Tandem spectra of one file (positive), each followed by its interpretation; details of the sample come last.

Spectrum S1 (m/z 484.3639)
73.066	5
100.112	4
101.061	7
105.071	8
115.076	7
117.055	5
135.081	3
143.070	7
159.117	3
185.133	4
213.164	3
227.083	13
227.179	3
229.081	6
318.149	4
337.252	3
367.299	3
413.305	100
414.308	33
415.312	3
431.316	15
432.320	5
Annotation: Likely formula C27H46O6 ([M+NH4]+, ion C27H50NO6+). Likely class: Steroids and steroid derivatives. Estimated probability 0.76. RT = 9.9 min.
Assigned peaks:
- m/z 73.066 C4H9O+
- m/z 101.061 C5H9O2+
- m/z 105.071 C8H9+
- m/z 115.076 C6H11O2+
- m/z 117.055 C5H9O3+
- m/z 185.133 C14H17+
- m/z 413.305 C27H41O3+ (H9NO3 lost)
- m/z 431.316 C27H43O4+ (2 H2O + NH3 lost)

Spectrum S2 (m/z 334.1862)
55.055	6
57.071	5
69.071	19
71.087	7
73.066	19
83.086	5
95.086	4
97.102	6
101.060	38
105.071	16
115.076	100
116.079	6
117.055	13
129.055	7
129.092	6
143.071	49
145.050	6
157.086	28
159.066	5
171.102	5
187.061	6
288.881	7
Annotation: Likely formula C15H24O7 ([M+NH4]+, ion C15H28NO7+). Estimated probability 0.85. RT = 9.9 min.
Assigned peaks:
- m/z 55.055 C4H7+
- m/z 57.071 C4H9+
- m/z 69.071 C5H9+
- m/z 71.087 C5H11+
- m/z 73.066 C4H9O+
- m/z 83.086 C6H11+
- m/z 95.086 C7H11+
- m/z 97.102 C7H13+
- m/z 101.060 C5H9O2+
- m/z 105.071 C8H9+
- m/z 115.076 C6H11O2+
- m/z 117.055 C5H9O3+
- m/z 129.055 C6H9O3+
- m/z 129.092 C7H13O2+
- m/z 145.050 C6H9O4+
- m/z 157.086 C8H13O3+
- m/z 159.066 C7H11O4+
- m/z 171.102 C9H15O3+
- m/z 187.061 C8H11O5+

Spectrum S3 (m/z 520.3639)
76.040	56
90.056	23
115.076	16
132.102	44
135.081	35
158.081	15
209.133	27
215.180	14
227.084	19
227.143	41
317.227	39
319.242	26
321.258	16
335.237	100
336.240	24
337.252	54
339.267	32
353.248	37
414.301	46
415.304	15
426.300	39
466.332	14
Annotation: Ion formula probably C30H50NO6+. Likely class: Steroids and steroid derivatives. Estimated probability 0.57. RT = 9.9 min.
Assigned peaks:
- m/z 76.040 C2H6NO2+
- m/z 90.056 C3H8NO2+
- m/z 115.076 C6H11O2+
- m/z 132.102 C6H14NO2+
- m/z 135.081 C9H11O+
- m/z 158.081 C7H12NO3+
- m/z 209.133 C16H17+
- m/z 215.180 C16H23+
- m/z 227.143 C16H19O+
- m/z 414.301 C26H40NO3+
- m/z 426.300 C27H40NO3+ (C3H10O3 lost)
- m/z 466.332 C30H44NO3+ (3 H2O lost)

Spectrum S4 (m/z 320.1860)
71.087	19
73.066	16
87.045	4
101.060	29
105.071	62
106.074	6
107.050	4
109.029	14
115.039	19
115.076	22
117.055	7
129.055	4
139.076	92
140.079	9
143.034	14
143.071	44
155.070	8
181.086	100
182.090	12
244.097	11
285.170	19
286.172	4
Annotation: Candidate ion formulas, none certain: C18H26NO4+ (82% of fragment height). Assuming C18H26NO4+: fragment formulas: 181.086 C10H13O3+, 155.070 C8H11O3+, 143.034 C6H7O4+, 139.076 C8H11O2+, 117.055 C5H9O3+, 115.076 C6H11O2+, 115.039 C5H7O3+, 109.029 C6H5O2+, 107.050 C7H7O+, 105.071 C8H9+, 101.060 C5H9O2+, 87.045 C4H7O2+, 73.066 C4H9O+, 71.087 C5H11+. RT = 10.0 min

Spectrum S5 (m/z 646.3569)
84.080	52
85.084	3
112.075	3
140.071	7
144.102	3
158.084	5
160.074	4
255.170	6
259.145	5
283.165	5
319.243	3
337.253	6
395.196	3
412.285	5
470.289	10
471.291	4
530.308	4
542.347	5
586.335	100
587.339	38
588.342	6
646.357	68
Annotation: Likely formula C33H53NO10 ([M+Na]+, ion C33H53NNaO10+). Estimated probability 0.76. RT = 10.0 min.
Assigned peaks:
- m/z 84.080 C5H10N+
- m/z 140.071 C7H10NO2+
- m/z 160.074 C8H11NNaO+
- m/z 337.253 C24H33O+
- m/z 470.289 C26H41NNaO5+
- m/z 530.308 C28H45NNaO7+
- m/z 586.335 C31H49NNaO8+ (C2H4O2 lost)
- m/z 646.357 precursor

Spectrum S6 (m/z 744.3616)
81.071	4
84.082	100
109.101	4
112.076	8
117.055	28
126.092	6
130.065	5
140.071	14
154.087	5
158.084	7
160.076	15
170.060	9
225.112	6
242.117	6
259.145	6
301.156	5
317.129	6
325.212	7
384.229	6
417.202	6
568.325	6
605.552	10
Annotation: Low-mass fragments fit 140.071 C7H10NO2+, 130.065 C9H8N+, 126.092 C7H12NO+, 117.055 C5H9O3+, 112.076 C6H10NO+, 84.082 C5H10N+. Possible markers: 84.082 (lysine or pipecolate immonium). RT = 10.0 min

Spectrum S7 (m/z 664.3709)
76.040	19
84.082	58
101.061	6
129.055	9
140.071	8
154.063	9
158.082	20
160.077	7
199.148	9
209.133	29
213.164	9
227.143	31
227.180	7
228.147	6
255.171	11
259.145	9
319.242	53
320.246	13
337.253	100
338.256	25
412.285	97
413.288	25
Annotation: Low-mass fragments fit 158.082 C7H12NO3+, 140.071 C7H10NO2+, 129.055 C6H9O3+, 84.082 C5H10N+, 76.040 C2H6NO2+. Possible markers: 84.082 (lysine or pipecolate immonium). RT = 10.0 min

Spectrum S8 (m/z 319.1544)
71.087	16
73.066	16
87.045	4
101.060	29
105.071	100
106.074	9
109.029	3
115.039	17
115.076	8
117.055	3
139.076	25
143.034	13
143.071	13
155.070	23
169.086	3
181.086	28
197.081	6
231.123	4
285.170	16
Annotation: Ion formula probably C18H23O5+. Another ion of the same compound would help confirm this. Estimated probability 0.55. RT = 10.0 min.
Assigned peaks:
- m/z 71.087 C5H11+
- m/z 73.066 C4H9O+
- m/z 101.060 C5H9O2+
- m/z 105.071 C8H9+
- m/z 115.039 C5H7O3+
- m/z 115.076 C6H11O2+
- m/z 139.076 C8H11O2+
- m/z 143.034 C6H7O4+
- m/z 155.070 C8H11O3+
- m/z 181.086 C10H13O3+
- m/z 197.081 C10H13O4+

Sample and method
Organism or sample type: Fusarium fujikuroi
Mass spectrometer: Q Exactive
Study design: Fusarium fujikuroi was grown in high- or low-nitrogen ICI medium, with or without conditioned medium from Ralstonia solanacearum GMI1000 or its ralsolamycin-deficient ΔrmyA mutant. The study asks how the bacterial lipopeptide ralsolamycin changes fungal secondary metabolite production.
This injection: treatment: unconditioned medium control; material: culture extract; medium: high-nitrogen ICI medium (60 mM NH4NO3)
Dataset: Fusarium
Accession: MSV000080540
